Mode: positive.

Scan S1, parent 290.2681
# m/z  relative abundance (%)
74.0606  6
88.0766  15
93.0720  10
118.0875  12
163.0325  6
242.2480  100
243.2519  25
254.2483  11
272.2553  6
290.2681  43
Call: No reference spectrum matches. Ranked ion formulas (unconfirmed): C16H36NO3+, score 0.57. Precursor loses 2 H2O to 254.2483. By mass alone: 74.0606 C3H8NO+. Observed at 320 s.

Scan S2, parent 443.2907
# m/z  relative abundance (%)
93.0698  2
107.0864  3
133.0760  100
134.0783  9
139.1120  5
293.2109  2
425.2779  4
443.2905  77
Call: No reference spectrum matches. Formula: undetermined. By mass alone: 139.1120 C9H15O+, 133.0760 C8H9N2+. Observed at 326 s.

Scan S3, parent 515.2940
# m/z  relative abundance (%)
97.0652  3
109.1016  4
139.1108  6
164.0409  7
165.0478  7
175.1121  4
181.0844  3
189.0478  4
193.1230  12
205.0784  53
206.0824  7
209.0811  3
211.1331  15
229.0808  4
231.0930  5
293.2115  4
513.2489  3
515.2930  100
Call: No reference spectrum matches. Formula: undetermined. By mass alone: 109.1016 C8H13+, 97.0652 C6H9O+. Observed at 330 s.

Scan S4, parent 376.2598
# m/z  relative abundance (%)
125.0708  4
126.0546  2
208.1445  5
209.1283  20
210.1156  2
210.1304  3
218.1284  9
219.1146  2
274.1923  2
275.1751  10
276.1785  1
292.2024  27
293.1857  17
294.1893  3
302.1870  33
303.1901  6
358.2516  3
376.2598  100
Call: Likely CC(C)(C)C(=O)Nc1cc(NC(=O)C(C)(C)C)cc(NC(=O)C(C)(C)C)c1 (C21H33N3O3, [M+H]+). Class: Benzene and substituted derivatives. Observed at 333 s.
Candidates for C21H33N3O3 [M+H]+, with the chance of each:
CC(C)(C)C(=O)Nc1cc(NC(=O)C(C)(C)C)cc(NC(=O)C(C)(C)C)c1 (0.71)
something else (0.29)

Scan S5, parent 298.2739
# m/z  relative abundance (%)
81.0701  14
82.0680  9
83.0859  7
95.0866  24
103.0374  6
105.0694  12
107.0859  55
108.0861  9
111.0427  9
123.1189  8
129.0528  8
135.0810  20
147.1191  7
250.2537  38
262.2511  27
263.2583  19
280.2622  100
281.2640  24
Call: The ion is C18H36NO2+. This scan alone may not settle the call. Observed at 345 s.

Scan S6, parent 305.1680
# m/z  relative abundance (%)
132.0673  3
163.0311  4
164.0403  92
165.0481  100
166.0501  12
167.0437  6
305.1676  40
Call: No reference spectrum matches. Ranked ion formulas (unconfirmed): C17H25N2OS+, score 0.19. Observed at 353 s.

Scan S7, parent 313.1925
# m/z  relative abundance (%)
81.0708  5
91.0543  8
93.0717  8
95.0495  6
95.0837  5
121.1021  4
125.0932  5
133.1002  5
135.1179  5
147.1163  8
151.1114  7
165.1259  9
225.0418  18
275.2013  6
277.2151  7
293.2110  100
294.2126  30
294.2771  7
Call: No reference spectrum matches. Formula: undetermined. By mass alone: 151.1114 C10H15O+, 95.0495 C6H7O+, 91.0543 C7H7+. Observed at 363 s.

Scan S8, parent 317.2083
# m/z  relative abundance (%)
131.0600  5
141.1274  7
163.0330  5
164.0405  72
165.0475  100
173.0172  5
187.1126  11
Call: Ion formula probably C18H30NaO3+. Another ion of the same compound would help confirm this. Some main peaks are unassigned, so the spectrum may be mixed. Observed at 375 s.

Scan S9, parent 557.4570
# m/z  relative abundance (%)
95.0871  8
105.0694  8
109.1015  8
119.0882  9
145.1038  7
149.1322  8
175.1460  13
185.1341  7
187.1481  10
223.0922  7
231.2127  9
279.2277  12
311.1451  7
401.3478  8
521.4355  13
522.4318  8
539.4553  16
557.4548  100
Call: Ion formula probably C36H61O4+. Observed at 391 s.

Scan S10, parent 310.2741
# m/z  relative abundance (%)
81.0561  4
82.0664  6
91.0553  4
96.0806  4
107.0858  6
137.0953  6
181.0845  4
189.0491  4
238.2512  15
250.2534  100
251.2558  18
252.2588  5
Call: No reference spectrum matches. Ranked ion formulas (unconfirmed): C19H36NO2+, score 0.58. Precursor loses C2H4O2 to 250.2534. By mass alone: 107.0858 C8H11+. Observed at 401 s.

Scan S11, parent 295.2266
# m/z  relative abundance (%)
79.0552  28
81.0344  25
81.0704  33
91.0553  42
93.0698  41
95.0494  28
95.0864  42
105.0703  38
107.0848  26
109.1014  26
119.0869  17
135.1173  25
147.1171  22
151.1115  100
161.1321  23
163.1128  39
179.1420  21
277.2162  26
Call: Ion C18H31O3+, likely [M+H]+ of C18H30O3; structure open. Observed at 402 s.

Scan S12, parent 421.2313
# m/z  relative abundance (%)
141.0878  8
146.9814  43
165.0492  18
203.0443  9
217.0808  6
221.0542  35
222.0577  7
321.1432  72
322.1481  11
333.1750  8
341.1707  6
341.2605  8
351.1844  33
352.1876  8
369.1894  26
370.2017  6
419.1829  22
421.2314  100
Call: [M+Na]+ of C18H39O7P; best candidate, uncertain: Tri(butoxyethyl)phosphate, CCCCOCCOP(=O)(OCCOCCCC)OCCOCCCC. Class: Organic phosphoric acids and derivatives. Observed at 402 s.
Candidates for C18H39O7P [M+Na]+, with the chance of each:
Tri(butoxyethyl)phosphate, CCCCOCCOP(=O)(OCCOCCCC)OCCOCCCC (0.64)
something else (0.36)

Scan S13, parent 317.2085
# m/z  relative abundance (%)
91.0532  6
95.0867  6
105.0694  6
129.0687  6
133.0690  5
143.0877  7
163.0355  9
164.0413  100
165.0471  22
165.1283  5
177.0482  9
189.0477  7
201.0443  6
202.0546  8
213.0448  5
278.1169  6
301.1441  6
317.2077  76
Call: Ion formula probably C18H30NaO3+. This scan alone may not settle the call. Some main peaks are unassigned, so the spectrum may be mixed. Observed at 403 s.

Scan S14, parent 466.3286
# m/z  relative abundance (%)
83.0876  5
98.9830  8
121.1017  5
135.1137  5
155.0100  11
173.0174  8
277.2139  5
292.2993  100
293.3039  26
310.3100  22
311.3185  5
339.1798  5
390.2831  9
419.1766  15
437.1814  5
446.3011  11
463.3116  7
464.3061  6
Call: Probably LPE O-18:1, C23H48NO6P, as [M+H]+. This scan alone may not settle the call. Observed at 405 s.

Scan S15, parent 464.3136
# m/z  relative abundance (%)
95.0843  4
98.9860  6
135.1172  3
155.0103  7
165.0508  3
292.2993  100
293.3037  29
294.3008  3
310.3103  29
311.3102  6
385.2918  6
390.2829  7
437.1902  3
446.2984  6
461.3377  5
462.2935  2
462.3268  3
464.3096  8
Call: [M+H]+ of LPE O-18:2, C23H46NO6P. This scan alone may not settle the call. Observed at 407 s.

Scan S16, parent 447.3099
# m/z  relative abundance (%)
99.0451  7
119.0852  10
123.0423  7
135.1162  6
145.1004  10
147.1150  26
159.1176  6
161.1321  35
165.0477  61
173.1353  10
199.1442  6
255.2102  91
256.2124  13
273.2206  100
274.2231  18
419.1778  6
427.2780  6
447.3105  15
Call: Ion C27H43O5+, likely [M+H]+ of C27H42O5; structure open. This scan alone may not settle the call. Observed at 413 s.
Candidates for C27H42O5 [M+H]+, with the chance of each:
CC1COC2(OC3CC4C5CCC6CC(O)CCC6(C)C5CCC4(C)C3C2C)C(O)C1=O (0.09)
CC1C2C(CC3C4CCC5CC(O)CCC5(C)C4CCC32C)OC12CCC(C(=O)O)CO2 (in silico) (0.06)
something else (0.85)

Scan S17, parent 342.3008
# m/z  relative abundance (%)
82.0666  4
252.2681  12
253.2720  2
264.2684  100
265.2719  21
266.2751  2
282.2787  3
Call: Probably Cer 20:1;O2, C20H39NO3, as [M+H]+. Observed at 420 s.

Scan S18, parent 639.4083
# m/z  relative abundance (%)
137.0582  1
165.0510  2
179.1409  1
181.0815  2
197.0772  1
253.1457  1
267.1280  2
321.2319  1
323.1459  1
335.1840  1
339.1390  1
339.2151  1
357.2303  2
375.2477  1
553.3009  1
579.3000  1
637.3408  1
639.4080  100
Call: Ion formula probably C33H60NaO10+. This scan alone may not settle the call. Observed at 423 s.

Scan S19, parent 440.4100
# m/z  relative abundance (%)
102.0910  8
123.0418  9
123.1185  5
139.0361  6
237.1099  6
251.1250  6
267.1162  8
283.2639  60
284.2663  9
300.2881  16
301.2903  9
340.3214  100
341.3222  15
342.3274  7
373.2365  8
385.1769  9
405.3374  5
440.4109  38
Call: Ion C27H54NO3+, likely [M+H]+ of C27H53NO3; structure open. This scan alone may not settle the call. Observed at 438 s.
Candidates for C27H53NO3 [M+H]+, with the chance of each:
CCCCCCCCCCCCCCCC(=O)OCCN1C(C)(C)CC(O)CC1(C)C (in silico) (0.18)
something else (0.82)

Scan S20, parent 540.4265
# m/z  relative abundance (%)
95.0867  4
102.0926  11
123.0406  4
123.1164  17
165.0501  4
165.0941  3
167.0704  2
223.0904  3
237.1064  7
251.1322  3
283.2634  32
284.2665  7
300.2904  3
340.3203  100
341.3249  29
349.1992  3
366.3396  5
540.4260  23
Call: Ion C31H58NO6+, likely [M+H]+ of C31H57NO6; structure open. Observed at 444 s.
Candidates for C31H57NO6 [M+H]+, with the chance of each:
CCCCCCCCCCCCCCCC(=O)OCCN1C(C)(C)CC(OC(=O)CCC(=O)O)CC1(C)C (in silico) (0.23)
something else (0.77)

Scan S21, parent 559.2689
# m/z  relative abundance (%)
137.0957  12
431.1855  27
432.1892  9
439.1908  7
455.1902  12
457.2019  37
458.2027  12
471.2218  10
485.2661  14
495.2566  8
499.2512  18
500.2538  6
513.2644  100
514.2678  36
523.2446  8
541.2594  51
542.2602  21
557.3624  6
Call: Ion formula probably C34H39O7+. Observed at 448 s.
Candidates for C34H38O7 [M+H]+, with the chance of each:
CC1(C)CCCC2(C)C3=CC(=O)C(=O)C(=C4C(=O)C5C(C)(C)CCCC5(C)c5cc(O)c(O)cc54)C3=C(O)C(O)=C12 (0.22)
CC(=O)C1=C(O)C2(O)C(=O)C3=C(O)c4c(O)ccc(-c5ccc(C(C)C)cc5)c4CC3(C)CC2(C)C(C(C)C)C1=O (0.06)
something else (0.72)

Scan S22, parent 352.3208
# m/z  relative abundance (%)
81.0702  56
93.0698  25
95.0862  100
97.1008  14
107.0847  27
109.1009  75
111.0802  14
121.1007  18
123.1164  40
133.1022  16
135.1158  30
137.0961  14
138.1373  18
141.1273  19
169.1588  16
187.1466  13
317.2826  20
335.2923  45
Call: A weak lead: FA 22:3, C22H38O2, [M+NH4]+. Observed at 459 s.

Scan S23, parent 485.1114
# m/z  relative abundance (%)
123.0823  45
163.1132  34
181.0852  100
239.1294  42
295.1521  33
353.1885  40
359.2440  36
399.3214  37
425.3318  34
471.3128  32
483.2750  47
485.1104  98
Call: The ion is C23H21F3N2NaO3S+. Another ion of the same compound would help confirm this. Observed at 461 s.

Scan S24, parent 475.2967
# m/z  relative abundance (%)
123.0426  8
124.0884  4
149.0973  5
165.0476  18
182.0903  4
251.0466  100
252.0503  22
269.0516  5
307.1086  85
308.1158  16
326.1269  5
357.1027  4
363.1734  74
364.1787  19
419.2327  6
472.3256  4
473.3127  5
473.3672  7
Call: Ion C28H44O4P+, likely [M+H]+ of C28H43O4P; structure open. Observed at 484 s.
Candidates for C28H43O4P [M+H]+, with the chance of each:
bis(2,4-ditert-butylphenyl) hydrogen phosphate, CC(C)(C)c1ccc(OP(=O)(O)Oc2ccc(C(C)(C)C)cc2C(C)(C)C)c(C(C)(C)C)c1 (0.30)
bis(2,6-ditert-butylphenyl) hydrogen phosphate, CC(C)(C)c1cccc(C(C)(C)C)c1OP(=O)(O)Oc1c(C(C)(C)C)cccc1C(C)(C)C (0.07)
CC(C)(C)CC(C)(C)c1ccc(OP(=O)(O)Oc2ccc(C(C)(C)CC(C)(C)C)cc2)cc1 (0.04)
bis(3,5-ditert-butylphenyl) hydrogen phosphate, CC(C)(C)c1cc(OP(=O)(O)Oc2cc(C(C)(C)C)cc(C(C)(C)C)c2)cc(C(C)(C)C)c1 (0.03)
something else (0.56)

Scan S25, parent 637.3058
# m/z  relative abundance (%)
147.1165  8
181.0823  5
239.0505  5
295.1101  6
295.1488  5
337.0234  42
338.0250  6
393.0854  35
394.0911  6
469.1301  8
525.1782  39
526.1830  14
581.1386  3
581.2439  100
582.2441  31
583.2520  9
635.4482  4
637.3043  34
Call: Ion formula probably C33H51O8P2+. Observed at 490 s.
Candidates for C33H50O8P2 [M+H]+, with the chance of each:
CC(C)(C)c1ccc(OP2(=O)OCC3(CO2)COP(=O)(Oc2ccc(C(C)(C)C)cc2C(C)(C)C)OC3)c(C(C)(C)C)c1 (0.47)
something else (0.53)

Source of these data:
Source: Ceratotherium simum simum
Instrument: maXis
Preparation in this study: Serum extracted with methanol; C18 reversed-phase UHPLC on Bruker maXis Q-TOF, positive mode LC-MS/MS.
Run details: treatment: digested; extract: methanol; material: serum
Data set: SD Zoo - Rhino serum - 2020
Keywords: Rhino, serum metabolome
